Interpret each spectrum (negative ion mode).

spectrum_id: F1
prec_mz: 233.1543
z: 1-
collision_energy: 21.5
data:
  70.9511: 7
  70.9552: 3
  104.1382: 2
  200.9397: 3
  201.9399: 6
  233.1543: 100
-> Likely inorganic or metal-containing ion. This scan alone may not settle the call. Confidence 0.78. Eluted at 1326 s.

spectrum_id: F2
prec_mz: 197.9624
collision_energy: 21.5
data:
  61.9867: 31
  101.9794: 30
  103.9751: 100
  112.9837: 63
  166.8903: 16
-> Likely inorganic or metal-containing ion. Confidence 0.80. Eluted at 1326 s.

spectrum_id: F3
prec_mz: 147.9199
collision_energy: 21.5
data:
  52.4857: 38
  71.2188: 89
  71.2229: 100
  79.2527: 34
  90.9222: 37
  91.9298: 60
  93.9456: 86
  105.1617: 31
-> Likely inorganic or metal-containing ion. This scan alone may not settle the call. Confidence 0.78. Eluted at 1326 s.

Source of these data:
Sample origin: Solanum lycopersicum
MS platform: Thermo Q Exactive Plus Orbitrap
Treatment: control (no waterlogging)
Strain: Moneymaker
Extract: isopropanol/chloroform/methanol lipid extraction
Method: C30 reversed phase, negative mode
Material: roots
Run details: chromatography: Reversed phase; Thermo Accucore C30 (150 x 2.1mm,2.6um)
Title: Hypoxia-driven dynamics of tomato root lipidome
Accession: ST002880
